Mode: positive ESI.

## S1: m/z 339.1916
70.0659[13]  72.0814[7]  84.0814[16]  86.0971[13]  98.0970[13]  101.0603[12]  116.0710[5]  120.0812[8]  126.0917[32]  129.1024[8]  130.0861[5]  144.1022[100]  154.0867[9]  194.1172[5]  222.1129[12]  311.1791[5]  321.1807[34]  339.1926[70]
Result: C17H27N2O5+; most likely C17H26N2O5 as [M+H]+. No structure assigned. Confidence 0.79. Elutes at 2.3 min.
Fragment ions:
  m/z 70.0659 C4H8N+
  m/z 72.0814 C4H10N+
  m/z 84.0814 C5H10N+
  m/z 86.0971 C5H12N+
  m/z 98.0970 C6H12N+
  m/z 101.0603 C5H9O2+
  m/z 116.0710 C5H10NO2+
  m/z 120.0812 C8H10N+
  m/z 126.0917 C7H12NO+
  m/z 129.1024 C6H13N2O+
  m/z 130.0861 C6H12NO2+
  m/z 144.1022 C7H14NO2+
  m/z 154.0867 C8H12NO2+
  m/z 222.1129 C12H16NO3+
  m/z 339.1926 C17H27N2O5+ precursor

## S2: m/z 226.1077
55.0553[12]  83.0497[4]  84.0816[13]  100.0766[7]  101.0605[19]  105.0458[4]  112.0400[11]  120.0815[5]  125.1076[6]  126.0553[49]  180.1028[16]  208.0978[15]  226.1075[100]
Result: C11H16NO4+; most likely C11H15NO4 as [M+H]+. No structure assigned. A better scan would help confirm this. Confidence 0.88. Elutes at 1.9 min.
Structure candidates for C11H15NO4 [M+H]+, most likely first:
  5-(3-hydroxy-2-methyl-4-oxo-1-pyridinyl)pentanoic acid, Cc1c(O)c(=O)ccn1CCCCC(=O)O, p=0.15
  Cc1cc(O)cc(=O)n1CCCCC(=O)O (in silico), p=0.05
  something else, p=0.80
Fragment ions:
  m/z 55.0553 C4H7+
  m/z 83.0497 C5H7O+
  m/z 84.0816 C5H10N+
  m/z 100.0766 C5H10NO+
  m/z 101.0605 C5H9O2+
  m/z 112.0400 C5H6NO2+
  m/z 120.0815 C8H10N+
  m/z 126.0553 C6H8NO2+
  m/z 180.1028 C10H14NO2+
  m/z 208.0978 C11H14NO3+
  m/z 226.1075 C11H16NO4+ precursor

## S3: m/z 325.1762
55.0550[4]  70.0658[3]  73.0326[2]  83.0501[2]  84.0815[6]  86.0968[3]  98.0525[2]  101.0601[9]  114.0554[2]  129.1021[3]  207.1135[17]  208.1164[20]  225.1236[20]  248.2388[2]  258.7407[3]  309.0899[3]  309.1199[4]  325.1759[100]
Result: Low-mass fragments fit 114.0554 C5H8NO2+, 101.0601 C5H9O2+, 86.0968 C5H12N+, 84.0815 C5H10N+, 70.0658 C4H8N+. Possible markers: 86.0968 (leucine or isoleucine immonium), 84.0815 (lysine or pipecolate immonium). Formula: undetermined. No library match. Elutes at 1.5 min.

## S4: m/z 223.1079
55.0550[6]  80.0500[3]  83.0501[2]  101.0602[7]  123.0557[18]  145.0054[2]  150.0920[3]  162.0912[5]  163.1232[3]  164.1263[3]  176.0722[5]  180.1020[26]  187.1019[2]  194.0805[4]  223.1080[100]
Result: [M]+ of C11H15N2O3, probably 5-(3-carbamoylpyridin-1-ium-1-yl)pentanoic acid, NC(=O)c1ccc[n+](CCCCC(=O)O)c1. Confidence 0.74. Elutes at 1.6 min.
Structure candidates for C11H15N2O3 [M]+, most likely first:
  5-(3-carbamoylpyridin-1-ium-1-yl)pentanoic acid, NC(=O)c1ccc[n+](CCCCC(=O)O)c1, p=0.74
  5-(4-carbamoylpyridin-1-ium-1-yl)pentanoic acid, NC(=O)c1cc[n+](CCCCC(=O)O)cc1, p=0.05
  something else, p=0.21
Fragment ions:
  m/z 55.0550 C4H7+
  m/z 80.0500 C5H6N+
  m/z 83.0501 C5H7O+
  m/z 101.0602 C5H9O2+ (*CCCCC(=O)O)
  m/z 123.0557 C6H7N2O+
  m/z 150.0920 C9H12NO+
  m/z 162.0912 C10H12NO+
  m/z 176.0722 C10H10NO2+
  m/z 180.1020 C10H14NO2+
  m/z 223.1080 C11H15N2O3+ precursor

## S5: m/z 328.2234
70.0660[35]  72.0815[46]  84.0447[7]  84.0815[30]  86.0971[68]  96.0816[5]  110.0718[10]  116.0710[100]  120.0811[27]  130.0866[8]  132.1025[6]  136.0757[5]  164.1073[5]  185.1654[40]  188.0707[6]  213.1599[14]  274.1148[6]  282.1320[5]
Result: Tentatively Leu-Val-Pro, CC(C)CC(N)C(=O)NC(C(=O)N1CCCC1C(=O)O)C(C)C or a related isomer (C16H29N3O4, [M+H]+). Class: Carboxylic acids and derivatives. Confidence 0.52. Elutes at 2.0 min.
Structure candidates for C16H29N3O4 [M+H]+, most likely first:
  Ile-Val-Pro, CCC(C)C(N)C(=O)NC(C(=O)N1CCCC1C(=O)O)C(C)C, p=0.10
  Val-Ile-Pro, CCC(C)C(NC(=O)C(N)C(C)C)C(=O)N1CCCC1C(=O)O, p=0.08
  Leu-Val-Pro, CC(C)CC(N)C(=O)NC(C(=O)N1CCCC1C(=O)O)C(C)C, p=0.06
  Val-Leu-Pro, CC(C)CC(NC(=O)C(N)C(C)C)C(=O)N1CCCC1C(=O)O, p=0.04
  something else, p=0.72
Fragment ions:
  m/z 70.0660 C4H8N+
  m/z 72.0815 C4H10N+
  m/z 84.0447 C4H6NO+
  m/z 84.0815 C5H10N+
  m/z 86.0971 C5H12N+
  m/z 96.0816 C6H10N+
  m/z 110.0718 C5H8N3+
  m/z 116.0710 C5H10NO2+
  m/z 120.0811 C8H10N+
  m/z 130.0866 C6H12NO2+
  m/z 132.1025 C6H14NO2+
  m/z 136.0757 C8H10NO+
  m/z 164.1073 C10H14NO+
  m/z 185.1654 C10H21N2O+
  m/z 213.1599 C11H21N2O2+

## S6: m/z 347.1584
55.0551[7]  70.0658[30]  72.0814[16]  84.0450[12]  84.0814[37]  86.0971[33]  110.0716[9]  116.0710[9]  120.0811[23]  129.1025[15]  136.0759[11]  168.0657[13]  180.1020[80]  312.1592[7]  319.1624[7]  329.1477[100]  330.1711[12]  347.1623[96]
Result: Losses from the precursor: H2O to 329.1477. Low-mass fragments fit 136.0759 C8H10NO+, 129.1025 C6H13N2O+, 120.0811 C8H10N+, 116.0710 C5H10NO2+, 110.0716 C5H8N3+, 86.0971 C5H12N+, 84.0814 C5H10N+, 84.0450 C4H6NO+, 72.0814 C4H10N+, 70.0658 C4H8N+. Possible markers: 120.0811 (phenylalanine immonium), 86.0971 (leucine or isoleucine immonium), 84.0814 (lysine or pipecolate immonium). Formula: undetermined. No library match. Elutes at 2.3 min.

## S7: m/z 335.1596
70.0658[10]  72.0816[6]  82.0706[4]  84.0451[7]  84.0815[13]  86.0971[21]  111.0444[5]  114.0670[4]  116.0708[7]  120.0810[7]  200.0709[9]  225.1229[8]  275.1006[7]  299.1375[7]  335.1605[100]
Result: Low-mass fragments fit 120.0810 C8H10N+, 116.0708 C5H10NO2+, 114.0670 C4H8N3O+, 111.0444 C6H7O2+, 86.0971 C5H12N+, 84.0815 C5H10N+, 84.0451 C4H6NO+, 72.0816 C4H10N+, 70.0658 C4H8N+. Possible markers: 120.0810 (phenylalanine immonium), 86.0971 (leucine or isoleucine immonium), 84.0815 (lysine or pipecolate immonium). Formula candidates: C17H23N2O5+ 0.26. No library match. Elutes at 1.9 min.

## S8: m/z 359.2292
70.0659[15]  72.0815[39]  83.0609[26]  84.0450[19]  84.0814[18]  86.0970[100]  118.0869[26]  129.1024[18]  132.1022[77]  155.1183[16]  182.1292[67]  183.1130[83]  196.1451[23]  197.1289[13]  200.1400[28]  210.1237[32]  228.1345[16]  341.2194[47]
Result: Tentatively Gln-Val-Leu, CC(C)CC(NC(=O)C(NC(=O)C(N)CCC(N)=O)C(C)C)C(=O)O or a related isomer (C16H30N4O5, [M+H]+). Confidence 0.52. Elutes at 1.8 min.
Structure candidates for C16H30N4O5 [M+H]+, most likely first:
  Gln-Val-Leu, CC(C)CC(NC(=O)C(NC(=O)C(N)CCC(N)=O)C(C)C)C(=O)O, p=0.33
  Gln-Val-Ile, CCC(C)C(NC(=O)C(NC(=O)C(N)CCC(N)=O)C(C)C)C(=O)O, p=0.12
  something else, p=0.55
Fragment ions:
  m/z 70.0659 C4H8N+
  m/z 72.0815 C4H10N+
  m/z 83.0609 C4H7N2+
  m/z 84.0450 C4H6NO+
  m/z 84.0814 C5H10N+
  m/z 86.0970 C5H12N+
  m/z 118.0869 C5H12NO2+
  m/z 129.1024 C6H13N2O+
  m/z 132.1022 C6H14NO2+
  m/z 155.1183 C8H15N2O+
  m/z 182.1292 C9H16N3O+
  m/z 183.1130 C9H15N2O2+
  m/z 196.1451 C10H18N3O+
  m/z 197.1289 C10H17N2O2+
  m/z 200.1400 C9H18N3O2+
  m/z 210.1237 C10H16N3O2+
  m/z 228.1345 C10H18N3O3+
  m/z 341.2194 C16H29N4O4+

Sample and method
Source: Homo sapiens
Acquired on: Q Exactive
Treatment: anti-inflammatory diet
Method: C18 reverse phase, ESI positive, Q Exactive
Time: visit T1
Material: feces
Clinical group: rheumatoid arthritis
Extract: methanol-water (1:1)
Dataset: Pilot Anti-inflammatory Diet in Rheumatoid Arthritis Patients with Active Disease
